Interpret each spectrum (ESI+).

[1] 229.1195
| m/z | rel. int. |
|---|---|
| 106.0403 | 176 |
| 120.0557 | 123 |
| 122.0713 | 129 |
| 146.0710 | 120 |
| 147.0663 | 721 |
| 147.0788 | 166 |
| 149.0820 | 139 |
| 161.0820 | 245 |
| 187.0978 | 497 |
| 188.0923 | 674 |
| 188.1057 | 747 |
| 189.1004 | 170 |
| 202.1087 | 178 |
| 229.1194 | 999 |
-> Ion formula probably C11H13N6+. Retention 730 s.
Fragment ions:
m/z 106.0403 C5H4N3+
m/z 120.0557 C6H6N3+
m/z 122.0713 C6H8N3+
m/z 146.0710 C8H8N3+ (C3H5N3 lost)
m/z 147.0663 C7H7N4+ (C4H6N2 lost)
m/z 147.0788 C8H9N3+•
m/z 149.0820 C7H9N4+ (C4H4N2 lost)
m/z 161.0820 C8H9N4+ (C3H4N2 lost)
m/z 187.0978 C10H11N4+ (CH2N2 lost)
m/z 188.1057 C10H12N4+•
m/z 189.1004 C9H11N5+•
m/z 202.1087 C10H12N5+ (HCN lost)
m/z 229.1194 precursor

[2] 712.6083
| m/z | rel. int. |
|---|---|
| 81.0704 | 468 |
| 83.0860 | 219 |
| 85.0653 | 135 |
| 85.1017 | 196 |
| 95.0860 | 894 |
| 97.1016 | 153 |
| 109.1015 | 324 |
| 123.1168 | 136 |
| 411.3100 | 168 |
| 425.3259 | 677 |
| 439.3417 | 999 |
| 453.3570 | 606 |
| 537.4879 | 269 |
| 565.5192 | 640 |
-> Ion formula probably C42H82NO7+. Retention 733 s.
Fragment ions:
m/z 81.0704 C6H9+
m/z 83.0860 C6H11+
m/z 85.0653 C5H9O+
m/z 85.1017 C6H13+
m/z 95.0860 C7H11+
m/z 97.1016 C7H13+
m/z 109.1015 C8H13+
m/z 123.1168 C9H15+
m/z 439.3417 C26H47O5+
m/z 537.4879 C34H65O4+
m/z 565.5192 C36H69O4+

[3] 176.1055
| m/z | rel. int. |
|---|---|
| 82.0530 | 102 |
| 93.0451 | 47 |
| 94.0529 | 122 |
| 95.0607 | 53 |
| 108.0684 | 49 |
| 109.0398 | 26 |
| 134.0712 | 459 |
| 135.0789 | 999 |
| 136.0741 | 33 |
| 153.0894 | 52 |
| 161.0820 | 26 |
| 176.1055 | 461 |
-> No formula scored well. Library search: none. Retention 733 s.

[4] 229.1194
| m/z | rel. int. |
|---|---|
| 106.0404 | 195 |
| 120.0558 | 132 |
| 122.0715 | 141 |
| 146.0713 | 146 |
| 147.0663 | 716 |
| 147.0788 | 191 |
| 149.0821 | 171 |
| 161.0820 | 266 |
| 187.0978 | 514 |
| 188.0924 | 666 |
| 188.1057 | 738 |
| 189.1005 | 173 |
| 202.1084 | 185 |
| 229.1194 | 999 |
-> Ion formula probably C11H13N6+. Retention 722 s.
Fragment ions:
m/z 106.0404 C5H4N3+
m/z 120.0558 C6H6N3+
m/z 122.0715 C6H8N3+
m/z 146.0713 C8H8N3+ (C3H5N3 lost)
m/z 147.0663 C7H7N4+ (C4H6N2 lost)
m/z 147.0788 C8H9N3+•
m/z 149.0821 C7H9N4+ (C4H4N2 lost)
m/z 161.0820 C8H9N4+ (C3H4N2 lost)
m/z 187.0978 C10H11N4+ (CH2N2 lost)
m/z 188.1057 C10H12N4+•
m/z 189.1005 C9H11N5+•
m/z 202.1084 C10H12N5+ (HCN lost)
m/z 229.1194 precursor

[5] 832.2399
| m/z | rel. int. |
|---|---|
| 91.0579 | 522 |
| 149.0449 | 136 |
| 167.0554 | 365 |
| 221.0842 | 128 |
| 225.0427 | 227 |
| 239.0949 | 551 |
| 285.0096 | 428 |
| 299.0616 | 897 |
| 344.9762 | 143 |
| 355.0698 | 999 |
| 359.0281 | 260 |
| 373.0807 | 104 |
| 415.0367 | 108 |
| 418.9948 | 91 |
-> Reads as siloxane background ion. Retention 730 s.

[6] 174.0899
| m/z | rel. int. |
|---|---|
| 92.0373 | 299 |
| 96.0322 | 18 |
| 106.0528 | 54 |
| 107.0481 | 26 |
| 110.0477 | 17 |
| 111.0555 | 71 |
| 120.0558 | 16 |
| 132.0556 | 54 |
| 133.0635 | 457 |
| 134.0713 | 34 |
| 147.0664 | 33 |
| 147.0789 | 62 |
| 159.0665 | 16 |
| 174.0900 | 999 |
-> Losses from the precursor: HCN to 147.0789. No formula scored well. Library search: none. Retention 722 s.

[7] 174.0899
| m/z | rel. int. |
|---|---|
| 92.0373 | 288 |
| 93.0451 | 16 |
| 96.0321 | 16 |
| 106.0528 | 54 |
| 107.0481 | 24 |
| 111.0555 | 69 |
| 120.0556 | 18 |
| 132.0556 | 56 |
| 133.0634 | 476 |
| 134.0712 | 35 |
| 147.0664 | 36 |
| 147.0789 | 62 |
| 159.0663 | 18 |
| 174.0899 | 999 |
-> Losses from the precursor: HCN to 147.0789. No formula scored well. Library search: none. Retention 740 s.

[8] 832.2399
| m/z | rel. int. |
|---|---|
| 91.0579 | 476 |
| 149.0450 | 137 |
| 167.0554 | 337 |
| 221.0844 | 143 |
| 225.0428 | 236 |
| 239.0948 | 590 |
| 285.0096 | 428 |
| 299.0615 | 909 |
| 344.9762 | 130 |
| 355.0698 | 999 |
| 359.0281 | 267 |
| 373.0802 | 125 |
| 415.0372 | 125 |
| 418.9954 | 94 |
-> Reads as siloxane background ion. Retention 742 s.

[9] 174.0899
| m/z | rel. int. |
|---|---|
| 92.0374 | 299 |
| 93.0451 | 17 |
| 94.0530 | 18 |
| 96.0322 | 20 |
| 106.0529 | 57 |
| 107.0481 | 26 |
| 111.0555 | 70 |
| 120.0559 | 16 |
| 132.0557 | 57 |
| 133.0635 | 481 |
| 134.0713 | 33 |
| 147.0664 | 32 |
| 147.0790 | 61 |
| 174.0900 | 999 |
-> Losses from the precursor: HCN to 147.0790. No formula scored well. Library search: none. Retention 734 s.

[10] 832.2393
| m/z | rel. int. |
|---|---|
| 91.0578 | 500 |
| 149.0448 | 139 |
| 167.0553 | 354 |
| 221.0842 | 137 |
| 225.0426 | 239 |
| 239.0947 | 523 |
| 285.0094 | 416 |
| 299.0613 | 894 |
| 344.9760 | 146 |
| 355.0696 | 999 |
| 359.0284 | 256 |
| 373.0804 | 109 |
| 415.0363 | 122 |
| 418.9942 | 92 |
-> Reads as siloxane background ion. Retention 718 s.

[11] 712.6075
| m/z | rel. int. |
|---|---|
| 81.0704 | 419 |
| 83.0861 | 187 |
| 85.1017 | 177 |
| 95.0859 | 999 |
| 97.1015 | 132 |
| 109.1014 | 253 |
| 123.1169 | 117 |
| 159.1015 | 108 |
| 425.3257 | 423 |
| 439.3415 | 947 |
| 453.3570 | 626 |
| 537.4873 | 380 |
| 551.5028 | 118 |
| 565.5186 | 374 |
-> Ion formula probably C42H82NO7+. Retention 720 s.

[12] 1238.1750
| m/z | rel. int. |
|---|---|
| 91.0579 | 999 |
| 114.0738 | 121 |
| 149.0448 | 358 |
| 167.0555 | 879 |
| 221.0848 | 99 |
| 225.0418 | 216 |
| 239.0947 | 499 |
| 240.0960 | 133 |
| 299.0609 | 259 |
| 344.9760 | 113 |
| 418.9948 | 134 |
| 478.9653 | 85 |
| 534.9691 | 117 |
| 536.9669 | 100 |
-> Reads as siloxane background ion. Retention 739 s.

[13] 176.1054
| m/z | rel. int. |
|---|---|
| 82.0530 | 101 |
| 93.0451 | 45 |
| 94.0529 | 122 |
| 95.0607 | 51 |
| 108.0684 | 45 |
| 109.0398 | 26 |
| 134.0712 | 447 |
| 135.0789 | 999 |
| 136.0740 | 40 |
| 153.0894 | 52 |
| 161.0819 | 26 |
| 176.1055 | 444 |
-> No formula scored well. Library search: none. Retention 720 s.

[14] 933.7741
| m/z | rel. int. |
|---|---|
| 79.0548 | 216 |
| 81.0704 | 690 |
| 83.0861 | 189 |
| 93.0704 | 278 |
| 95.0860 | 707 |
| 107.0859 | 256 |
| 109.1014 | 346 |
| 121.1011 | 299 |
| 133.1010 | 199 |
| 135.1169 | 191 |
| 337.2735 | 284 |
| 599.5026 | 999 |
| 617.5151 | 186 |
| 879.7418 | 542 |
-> Ion formula probably C57H105O9+. Retention 723 s.
Fragment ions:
m/z 79.0548 C6H7+
m/z 81.0704 C6H9+
m/z 83.0861 C6H11+
m/z 93.0704 C7H9+
m/z 95.0860 C7H11+
m/z 107.0859 C8H11+
m/z 109.1014 C8H13+
m/z 121.1011 C9H13+
m/z 133.1010 C10H13+
m/z 135.1169 C10H15+
m/z 617.5151 C39H69O5+

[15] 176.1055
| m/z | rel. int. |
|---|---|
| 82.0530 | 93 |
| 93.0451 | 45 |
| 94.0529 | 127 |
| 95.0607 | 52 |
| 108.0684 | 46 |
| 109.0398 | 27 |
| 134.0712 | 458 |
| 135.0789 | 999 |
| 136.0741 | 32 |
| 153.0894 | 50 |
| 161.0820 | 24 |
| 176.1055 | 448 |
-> No formula scored well. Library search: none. Retention 739 s.

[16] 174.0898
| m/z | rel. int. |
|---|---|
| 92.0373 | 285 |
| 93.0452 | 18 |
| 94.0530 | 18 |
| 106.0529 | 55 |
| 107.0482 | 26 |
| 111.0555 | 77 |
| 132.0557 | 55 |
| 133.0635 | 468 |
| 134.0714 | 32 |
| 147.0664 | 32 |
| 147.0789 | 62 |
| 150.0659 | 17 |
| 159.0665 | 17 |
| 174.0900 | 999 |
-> Losses from the precursor: HCN to 147.0789. No formula scored well. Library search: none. Retention 728 s.

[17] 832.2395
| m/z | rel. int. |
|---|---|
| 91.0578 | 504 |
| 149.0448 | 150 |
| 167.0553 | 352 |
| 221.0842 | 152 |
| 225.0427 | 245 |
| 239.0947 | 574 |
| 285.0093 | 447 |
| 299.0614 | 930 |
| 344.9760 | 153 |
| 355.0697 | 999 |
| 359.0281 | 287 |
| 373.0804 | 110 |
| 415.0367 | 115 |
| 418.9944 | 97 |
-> Reads as siloxane background ion. Retention 724 s.

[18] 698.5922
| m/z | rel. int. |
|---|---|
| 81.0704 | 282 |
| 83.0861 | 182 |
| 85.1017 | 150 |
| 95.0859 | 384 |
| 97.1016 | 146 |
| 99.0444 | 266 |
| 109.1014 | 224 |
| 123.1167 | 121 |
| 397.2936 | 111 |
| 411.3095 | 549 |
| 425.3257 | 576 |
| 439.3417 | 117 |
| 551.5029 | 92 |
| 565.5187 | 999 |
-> The ion is C41H80NO7+. Retention 715 s.

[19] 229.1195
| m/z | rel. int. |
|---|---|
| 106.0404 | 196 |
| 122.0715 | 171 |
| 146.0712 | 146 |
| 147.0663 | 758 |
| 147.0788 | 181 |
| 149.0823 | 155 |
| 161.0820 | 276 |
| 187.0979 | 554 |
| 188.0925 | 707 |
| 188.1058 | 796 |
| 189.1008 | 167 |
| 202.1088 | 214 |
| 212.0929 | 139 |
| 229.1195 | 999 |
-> Ion formula probably C11H13N6+. Retention 743 s.
Fragment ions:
m/z 106.0404 C5H4N3+
m/z 122.0715 C6H8N3+
m/z 146.0712 C8H8N3+ (C3H5N3 lost)
m/z 147.0663 C7H7N4+ (C4H6N2 lost)
m/z 147.0788 C8H9N3+•
m/z 149.0823 C7H9N4+ (C4H4N2 lost)
m/z 161.0820 C8H9N4+ (C3H4N2 lost)
m/z 187.0979 C10H11N4+ (CH2N2 lost)
m/z 188.1058 C10H12N4+•
m/z 202.1088 C10H12N5+ (HCN lost)
m/z 212.0929 C11H10N5+ (NH3 lost)
m/z 229.1195 precursor

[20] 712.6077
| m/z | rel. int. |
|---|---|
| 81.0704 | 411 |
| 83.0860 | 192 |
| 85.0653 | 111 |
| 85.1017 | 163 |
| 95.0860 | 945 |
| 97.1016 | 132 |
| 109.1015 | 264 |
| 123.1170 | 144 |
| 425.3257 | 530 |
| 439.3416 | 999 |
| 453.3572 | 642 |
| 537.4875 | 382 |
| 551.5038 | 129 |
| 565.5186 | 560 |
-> Ion formula probably C42H82NO7+. Retention 727 s.

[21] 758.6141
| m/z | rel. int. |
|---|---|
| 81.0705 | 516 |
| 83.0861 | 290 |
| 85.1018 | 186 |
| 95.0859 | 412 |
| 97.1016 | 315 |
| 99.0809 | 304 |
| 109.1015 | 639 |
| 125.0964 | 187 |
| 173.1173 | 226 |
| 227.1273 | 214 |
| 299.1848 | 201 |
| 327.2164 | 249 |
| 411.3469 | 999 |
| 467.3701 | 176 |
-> Reads as siloxane background ion. A better scan would help confirm this. Retention 741 s.

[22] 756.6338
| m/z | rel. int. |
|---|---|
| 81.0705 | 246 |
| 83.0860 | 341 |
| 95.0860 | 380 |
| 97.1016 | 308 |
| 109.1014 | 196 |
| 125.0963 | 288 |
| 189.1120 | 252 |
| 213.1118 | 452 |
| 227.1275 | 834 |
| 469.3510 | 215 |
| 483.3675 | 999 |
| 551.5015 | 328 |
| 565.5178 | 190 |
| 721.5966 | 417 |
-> The ion is C44H86NO8+. Retention 735 s.
Fragment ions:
m/z 81.0705 C6H9+
m/z 83.0860 C6H11+
m/z 95.0860 C7H11+
m/z 97.1016 C7H13+
m/z 109.1014 C8H13+
m/z 125.0963 C8H13O+
m/z 189.1120 C9H17O4+
m/z 213.1118 C11H17O4+
m/z 227.1275 C12H19O4+

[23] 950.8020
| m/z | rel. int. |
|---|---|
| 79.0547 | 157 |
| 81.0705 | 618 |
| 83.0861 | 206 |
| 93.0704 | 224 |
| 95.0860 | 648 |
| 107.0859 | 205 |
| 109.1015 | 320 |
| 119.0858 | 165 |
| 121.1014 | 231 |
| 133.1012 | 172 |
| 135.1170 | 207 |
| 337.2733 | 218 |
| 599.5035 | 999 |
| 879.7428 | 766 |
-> Ion formula probably C57H108NO9+. Retention 722 s.
Fragment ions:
m/z 79.0547 C6H7+
m/z 81.0705 C6H9+
m/z 83.0861 C6H11+
m/z 93.0704 C7H9+
m/z 95.0860 C7H11+
m/z 107.0859 C8H11+
m/z 109.1015 C8H13+
m/z 119.0858 C9H11+
m/z 121.1014 C9H13+
m/z 133.1012 C10H13+
m/z 135.1170 C10H15+

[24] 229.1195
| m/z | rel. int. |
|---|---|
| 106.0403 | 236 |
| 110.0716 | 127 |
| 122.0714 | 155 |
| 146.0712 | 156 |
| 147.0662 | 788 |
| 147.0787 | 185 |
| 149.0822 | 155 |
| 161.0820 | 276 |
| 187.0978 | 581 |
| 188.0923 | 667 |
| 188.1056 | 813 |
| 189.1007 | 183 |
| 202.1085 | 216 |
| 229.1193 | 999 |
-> Ion formula probably C11H13N6+. Retention 736 s.
Fragment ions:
m/z 106.0403 C5H4N3+
m/z 110.0716 C5H8N3+
m/z 122.0714 C6H8N3+
m/z 146.0712 C8H8N3+ (C3H5N3 lost)
m/z 147.0662 C7H7N4+ (C4H6N2 lost)
m/z 147.0787 C8H9N3+•
m/z 149.0822 C7H9N4+ (C4H4N2 lost)
m/z 161.0820 C8H9N4+ (C3H4N2 lost)
m/z 187.0978 C10H11N4+ (CH2N2 lost)
m/z 188.1056 C10H12N4+•
m/z 202.1085 C10H12N5+ (HCN lost)
m/z 229.1193 precursor

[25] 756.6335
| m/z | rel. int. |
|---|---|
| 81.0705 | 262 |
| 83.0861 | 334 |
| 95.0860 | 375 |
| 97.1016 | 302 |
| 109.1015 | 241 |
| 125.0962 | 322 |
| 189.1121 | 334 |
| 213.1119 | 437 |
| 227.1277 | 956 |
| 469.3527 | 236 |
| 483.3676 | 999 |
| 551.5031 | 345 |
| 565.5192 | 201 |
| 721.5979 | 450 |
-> The ion is C44H86NO8+. Retention 727 s.
Fragment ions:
m/z 81.0705 C6H9+
m/z 83.0861 C6H11+
m/z 95.0860 C7H11+
m/z 97.1016 C7H13+
m/z 109.1015 C8H13+
m/z 125.0962 C8H13O+
m/z 189.1121 C9H17O4+
m/z 213.1119 C11H17O4+
m/z 227.1277 C12H19O4+
m/z 469.3527 C27H49O6+
m/z 565.5192 C36H69O4+
m/z 721.5979 C44H81O7+ (H2O + NH3 lost)

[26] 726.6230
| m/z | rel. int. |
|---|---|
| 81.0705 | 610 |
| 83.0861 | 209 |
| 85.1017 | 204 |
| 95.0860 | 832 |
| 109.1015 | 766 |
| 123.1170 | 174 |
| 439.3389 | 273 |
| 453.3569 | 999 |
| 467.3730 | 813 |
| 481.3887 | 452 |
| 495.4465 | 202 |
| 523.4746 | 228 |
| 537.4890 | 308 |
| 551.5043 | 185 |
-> The ion is C43H84NO7+. Retention 727 s.
Fragment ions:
m/z 81.0705 C6H9+
m/z 83.0861 C6H11+
m/z 85.1017 C6H13+
m/z 95.0860 C7H11+
m/z 109.1015 C8H13+
m/z 123.1170 C9H15+
m/z 467.3730 C28H51O5+
m/z 481.3887 C29H53O5+
m/z 523.4746 C33H63O4+
m/z 537.4890 C34H65O4+
m/z 551.5043 C35H67O4+

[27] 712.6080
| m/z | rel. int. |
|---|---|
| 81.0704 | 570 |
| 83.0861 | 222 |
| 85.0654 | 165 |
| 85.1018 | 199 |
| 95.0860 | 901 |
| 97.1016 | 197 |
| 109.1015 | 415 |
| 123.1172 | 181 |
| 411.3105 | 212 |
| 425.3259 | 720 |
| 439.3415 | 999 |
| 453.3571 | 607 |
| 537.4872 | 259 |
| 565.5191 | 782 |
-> Ion formula probably C42H82NO7+. Retention 739 s.
Fragment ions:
m/z 81.0704 C6H9+
m/z 83.0861 C6H11+
m/z 85.0654 C5H9O+
m/z 85.1018 C6H13+
m/z 95.0860 C7H11+
m/z 97.1016 C7H13+
m/z 109.1015 C8H13+
m/z 123.1172 C9H15+
m/z 411.3105 C24H43O5+
m/z 565.5191 C36H69O4+

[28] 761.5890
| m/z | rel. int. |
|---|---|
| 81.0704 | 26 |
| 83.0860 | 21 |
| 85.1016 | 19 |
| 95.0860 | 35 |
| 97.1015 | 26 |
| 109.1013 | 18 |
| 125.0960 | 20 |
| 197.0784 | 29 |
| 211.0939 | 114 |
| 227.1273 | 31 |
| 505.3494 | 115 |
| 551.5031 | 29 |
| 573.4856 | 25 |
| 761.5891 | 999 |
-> The ion is C44H82NaO8+. Class: Glycerolipids. Retention 718 s.
Fragment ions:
m/z 81.0704 C6H9+
m/z 83.0860 C6H11+
m/z 85.1016 C6H13+
m/z 95.0860 C7H11+
m/z 97.1015 C7H13+
m/z 109.1013 C8H13+
m/z 125.0960 C8H13O+
m/z 197.0784 C8H14NaO4+
m/z 211.0939 C9H16NaO4+
m/z 551.5031 C33H68NaO4+
m/z 573.4856 C35H66NaO4+
m/z 761.5891 precursor

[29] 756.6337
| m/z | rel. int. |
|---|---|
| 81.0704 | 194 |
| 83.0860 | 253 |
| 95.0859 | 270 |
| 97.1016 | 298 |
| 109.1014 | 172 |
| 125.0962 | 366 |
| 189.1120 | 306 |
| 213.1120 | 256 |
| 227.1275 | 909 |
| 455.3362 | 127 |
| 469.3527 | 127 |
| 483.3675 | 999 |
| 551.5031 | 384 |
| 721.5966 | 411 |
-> The ion is C44H86NO8+. Class: Glycerolipids. Retention 721 s.
Fragment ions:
m/z 81.0704 C6H9+
m/z 83.0860 C6H11+
m/z 95.0859 C7H11+
m/z 97.1016 C7H13+
m/z 109.1014 C8H13+
m/z 125.0962 C8H13O+
m/z 189.1120 C9H17O4+
m/z 213.1120 C11H17O4+
m/z 227.1275 C12H19O4+
m/z 469.3527 C27H49O6+

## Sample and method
Acquired on: Q Exactive
Run details: method: Q Exactive, positive mode, top5 DDA; run type: standard
Dataset: Pseudonitzschia Cell Extracts 191228
Keywords: Pseudo-Nitzschia, Metabolomics, GNPS
